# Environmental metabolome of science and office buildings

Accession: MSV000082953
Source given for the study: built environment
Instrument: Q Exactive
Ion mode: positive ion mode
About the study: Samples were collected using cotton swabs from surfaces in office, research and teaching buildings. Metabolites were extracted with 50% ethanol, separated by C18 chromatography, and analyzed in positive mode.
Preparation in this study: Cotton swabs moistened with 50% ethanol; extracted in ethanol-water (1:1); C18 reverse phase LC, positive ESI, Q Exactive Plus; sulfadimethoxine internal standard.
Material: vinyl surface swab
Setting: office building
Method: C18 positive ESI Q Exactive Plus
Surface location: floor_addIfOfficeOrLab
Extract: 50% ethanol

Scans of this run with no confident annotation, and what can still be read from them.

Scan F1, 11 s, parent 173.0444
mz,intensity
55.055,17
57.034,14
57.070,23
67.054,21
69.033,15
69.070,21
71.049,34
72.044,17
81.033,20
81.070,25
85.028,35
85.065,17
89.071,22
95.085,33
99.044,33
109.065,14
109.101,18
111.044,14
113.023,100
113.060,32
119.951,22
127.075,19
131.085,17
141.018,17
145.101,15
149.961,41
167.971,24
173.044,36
Tentative composition C7H9O5+.
Peak assignments: m/z 173.044 C7H9O5+ (precursor); m/z 141.018 C6H5O4+ (loss of CH4O); m/z 113.023 C5H5O3+ (loss of C2H4O2); m/z 111.044 C6H7O2+ (loss of CH2O3); m/z 99.044 C5H7O2+ (loss of C2H2O3); m/z 85.065 C5H9O+ (loss of C2O4); m/z 85.028 C4H5O2+ (loss of C3H4O3); m/z 81.033 C5H5O+ (loss of C2H4O4); m/z 71.049 C4H7O+; m/z 69.033 C4H5O+; m/z 67.054 C5H7+; m/z 57.070 C4H9+; m/z 57.034 C3H5O+; m/z 55.055 C4H7+

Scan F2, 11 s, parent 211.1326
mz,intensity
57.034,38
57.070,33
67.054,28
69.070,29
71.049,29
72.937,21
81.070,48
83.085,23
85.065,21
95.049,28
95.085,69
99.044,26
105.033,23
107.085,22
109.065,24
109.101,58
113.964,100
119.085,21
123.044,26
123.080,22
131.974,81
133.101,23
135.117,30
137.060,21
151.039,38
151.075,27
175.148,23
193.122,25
C12H19O3+; most likely C12H18O3 as [M+H]+. No structure assigned.
Peak assignments: m/z 193.122 C12H17O2+ (loss of H2O); m/z 151.075 C9H11O2+ (loss of C3H8O); m/z 137.060 C8H9O2+ (loss of C4H10O); m/z 135.117 C10H15+ (loss of C2H4O3); m/z 133.101 C10H13+ (loss of C2H6O3); m/z 123.080 C8H11O+ (loss of C4H8O2); m/z 123.044 C7H7O2+ (loss of C5H12O); m/z 119.085 C9H11+ (loss of C3H8O3); m/z 109.101 C8H13+; m/z 109.065 C7H9O+; m/z 107.085 C8H11+; m/z 105.033 C7H5O+; m/z 99.044 C5H7O2+; m/z 95.085 C7H11+; m/z 95.049 C6H7O+; m/z 85.065 C5H9O+; m/z 83.085 C6H11+; m/z 81.070 C6H9+; m/z 71.049 C4H7O+; m/z 69.070 C5H9+; m/z 67.054 C5H7+; m/z 57.070 C4H9+; m/z 57.034 C3H5O+

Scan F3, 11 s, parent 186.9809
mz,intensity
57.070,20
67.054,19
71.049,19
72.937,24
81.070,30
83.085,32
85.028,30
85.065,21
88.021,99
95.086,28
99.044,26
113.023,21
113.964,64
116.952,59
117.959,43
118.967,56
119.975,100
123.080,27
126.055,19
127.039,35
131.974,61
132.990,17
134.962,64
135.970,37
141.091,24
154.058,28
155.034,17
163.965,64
Likely inorganic or metal-containing ion. A better scan would help confirm this.

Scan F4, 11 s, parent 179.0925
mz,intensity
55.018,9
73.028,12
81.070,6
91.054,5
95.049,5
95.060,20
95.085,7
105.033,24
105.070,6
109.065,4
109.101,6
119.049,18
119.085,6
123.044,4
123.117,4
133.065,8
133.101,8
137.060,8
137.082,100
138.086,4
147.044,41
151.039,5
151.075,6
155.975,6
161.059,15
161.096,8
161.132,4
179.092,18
C8H11N4O+; most likely C8H10N4O as [M+H]+. No structure assigned. A better scan would help confirm this.
Peak assignments: m/z 179.092 C8H11N4O+ (precursor); m/z 137.082 C6H9N4+ (loss of C2H2O); m/z 95.060 C5H7N2+ (loss of C3H4N2O); m/z 95.049 C6H7O+ (loss of C2H4N4); m/z 81.070 C6H9+ (loss of C2H2N4O); m/z 55.018 C3H3O+

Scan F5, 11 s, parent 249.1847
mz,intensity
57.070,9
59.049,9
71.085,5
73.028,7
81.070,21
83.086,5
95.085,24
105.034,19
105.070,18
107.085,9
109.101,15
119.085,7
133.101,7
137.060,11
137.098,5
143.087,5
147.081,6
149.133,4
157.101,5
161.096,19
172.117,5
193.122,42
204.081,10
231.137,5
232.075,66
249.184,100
C16H25O2+; most likely C16H24O2 as [M+H]+. No structure assigned.
Peak assignments: m/z 249.184 C16H25O2+ (precursor); m/z 193.122 C12H17O2+ (loss of C4H8); m/z 161.096 C11H13O+ (loss of C5H12O); m/z 149.133 C11H17+; m/z 147.081 C10H11O+; m/z 137.060 C8H9O2+; m/z 133.101 C10H13+; m/z 119.085 C9H11+; m/z 109.101 C8H13+; m/z 107.085 C8H11+; m/z 105.070 C8H9+; m/z 105.034 C7H5O+; m/z 95.085 C7H11+; m/z 83.086 C6H11+; m/z 81.070 C6H9+; m/z 73.028 C3H5O2+; m/z 71.085 C5H11+; m/z 59.049 C3H7O+; m/z 57.070 C4H9+

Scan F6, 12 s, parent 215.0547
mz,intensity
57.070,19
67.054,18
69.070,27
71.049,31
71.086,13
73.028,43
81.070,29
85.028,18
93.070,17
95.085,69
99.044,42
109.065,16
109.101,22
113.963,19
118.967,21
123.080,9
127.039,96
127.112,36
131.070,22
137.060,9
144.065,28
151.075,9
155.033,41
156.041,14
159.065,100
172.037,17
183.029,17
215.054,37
C9H11O6+; most likely C9H10O6 as [M+H]+. No structure assigned.
Peak assignments: m/z 215.054 C9H11O6+ (precursor); m/z 183.029 C8H7O5+ (loss of CH4O); m/z 172.037 C7H8O5+•; m/z 159.065 C7H11O4+ (loss of C2O2); m/z 156.041 C7H8O4+•; m/z 155.033 C7H7O4+ (loss of C2H4O2); m/z 137.060 C8H9O2+ (loss of CH2O4); m/z 131.070 C6H11O3+ (loss of C3O3); m/z 127.039 C6H7O3+ (loss of C3H4O3); m/z 109.065 C7H9O+; m/z 99.044 C5H7O2+; m/z 93.070 C7H9+; m/z 85.028 C4H5O2+; m/z 81.070 C6H9+; m/z 73.028 C3H5O2+; m/z 71.049 C4H7O+; m/z 69.070 C5H9+; m/z 67.054 C5H7+

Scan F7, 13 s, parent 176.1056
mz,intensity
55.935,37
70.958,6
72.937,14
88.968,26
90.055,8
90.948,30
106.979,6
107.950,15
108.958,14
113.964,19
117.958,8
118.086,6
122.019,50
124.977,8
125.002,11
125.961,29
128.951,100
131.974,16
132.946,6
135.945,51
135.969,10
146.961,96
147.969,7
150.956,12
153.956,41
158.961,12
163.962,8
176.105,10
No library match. Formula: undetermined.

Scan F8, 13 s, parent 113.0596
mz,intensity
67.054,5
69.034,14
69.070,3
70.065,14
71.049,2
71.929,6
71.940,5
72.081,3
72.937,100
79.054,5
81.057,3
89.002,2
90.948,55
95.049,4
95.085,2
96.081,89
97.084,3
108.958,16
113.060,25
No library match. Formula: undetermined. Small ions: 69.034 C4H5O+.

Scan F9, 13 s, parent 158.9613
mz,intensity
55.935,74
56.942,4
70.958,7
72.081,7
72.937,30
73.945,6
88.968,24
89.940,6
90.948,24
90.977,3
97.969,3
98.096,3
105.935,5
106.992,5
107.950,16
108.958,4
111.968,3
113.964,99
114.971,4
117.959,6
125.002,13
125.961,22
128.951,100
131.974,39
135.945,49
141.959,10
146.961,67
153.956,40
Likely inorganic or metal-containing ion.

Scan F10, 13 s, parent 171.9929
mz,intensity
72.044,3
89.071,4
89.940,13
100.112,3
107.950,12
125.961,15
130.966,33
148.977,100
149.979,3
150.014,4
Likely inorganic or metal-containing ion.

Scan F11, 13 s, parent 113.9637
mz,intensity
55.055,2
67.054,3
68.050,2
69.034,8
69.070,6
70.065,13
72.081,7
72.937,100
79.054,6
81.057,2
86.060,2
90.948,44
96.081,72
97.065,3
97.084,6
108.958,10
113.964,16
Reads as iron adduct ion (FeC2H4NO+). A better scan would help confirm this.

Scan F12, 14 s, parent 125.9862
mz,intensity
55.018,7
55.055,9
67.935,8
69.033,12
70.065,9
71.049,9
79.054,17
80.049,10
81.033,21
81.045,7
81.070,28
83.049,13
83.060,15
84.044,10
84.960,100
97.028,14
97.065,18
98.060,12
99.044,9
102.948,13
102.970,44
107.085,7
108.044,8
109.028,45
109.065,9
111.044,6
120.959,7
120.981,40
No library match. Formula: undetermined.

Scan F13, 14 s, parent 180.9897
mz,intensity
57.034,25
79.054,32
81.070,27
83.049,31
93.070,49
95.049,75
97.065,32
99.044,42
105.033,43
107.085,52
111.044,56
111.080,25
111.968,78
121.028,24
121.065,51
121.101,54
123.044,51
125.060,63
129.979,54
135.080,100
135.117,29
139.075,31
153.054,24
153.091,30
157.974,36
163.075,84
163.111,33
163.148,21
Likely inorganic or metal-containing ion. A better scan would help confirm this.

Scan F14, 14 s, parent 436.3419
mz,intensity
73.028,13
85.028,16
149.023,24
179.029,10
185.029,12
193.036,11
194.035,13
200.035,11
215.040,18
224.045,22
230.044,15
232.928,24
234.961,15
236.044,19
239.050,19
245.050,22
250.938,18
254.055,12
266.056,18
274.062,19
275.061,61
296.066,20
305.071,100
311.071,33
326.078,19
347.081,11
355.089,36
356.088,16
Tentative composition C26H46NO4+. A better scan would help confirm this. Much of the strong signal is not assigned to this ion.

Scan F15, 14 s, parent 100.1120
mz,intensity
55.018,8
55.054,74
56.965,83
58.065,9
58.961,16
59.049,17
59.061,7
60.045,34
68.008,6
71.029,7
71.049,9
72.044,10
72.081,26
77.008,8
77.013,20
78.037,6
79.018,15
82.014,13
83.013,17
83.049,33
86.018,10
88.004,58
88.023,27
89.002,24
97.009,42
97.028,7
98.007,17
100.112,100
C6H14N+; most likely C6H13N as [M+H]+. No structure assigned.

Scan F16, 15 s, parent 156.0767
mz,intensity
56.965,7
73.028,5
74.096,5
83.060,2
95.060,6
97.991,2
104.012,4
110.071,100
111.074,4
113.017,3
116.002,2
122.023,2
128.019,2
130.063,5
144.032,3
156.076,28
Tentatively histidine, NC(Cc1c[nH]cn1)C(=O)O (C6H9N3O2, [M+H]+). A better scan would help confirm this.
Possible structures for C6H9N3O2 [M+H]+ (probability): histidine, NC(Cc1c[nH]cn1)C(=O)O: 0.54; not listed: 0.46
Peak assignments: m/z 156.076 C6H10N3O2+ (precursor); m/z 110.071 C5H8N3+ (loss of CH2O2); m/z 95.060 C5H7N2+ (loss of CH3NO2); m/z 73.028 C3H5O2+ (loss of C3H5N3)

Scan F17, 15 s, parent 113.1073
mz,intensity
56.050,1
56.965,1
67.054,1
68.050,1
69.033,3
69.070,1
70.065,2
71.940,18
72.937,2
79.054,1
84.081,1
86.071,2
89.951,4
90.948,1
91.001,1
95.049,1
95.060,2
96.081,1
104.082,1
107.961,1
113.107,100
C6H13N2+; most likely C6H12N2 as [M+H]+. No structure assigned.

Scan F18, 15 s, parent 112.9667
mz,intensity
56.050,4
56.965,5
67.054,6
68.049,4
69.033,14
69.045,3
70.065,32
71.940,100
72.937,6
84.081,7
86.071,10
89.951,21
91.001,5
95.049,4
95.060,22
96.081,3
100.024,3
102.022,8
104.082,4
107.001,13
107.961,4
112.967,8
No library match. Formula: undetermined.

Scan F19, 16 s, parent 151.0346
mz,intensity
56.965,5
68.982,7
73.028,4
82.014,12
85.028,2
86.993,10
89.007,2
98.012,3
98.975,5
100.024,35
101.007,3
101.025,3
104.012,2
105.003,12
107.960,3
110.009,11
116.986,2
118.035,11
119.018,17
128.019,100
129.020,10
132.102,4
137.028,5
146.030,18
Reads as magnesium adduct ion (MgC5H7N2O2+).
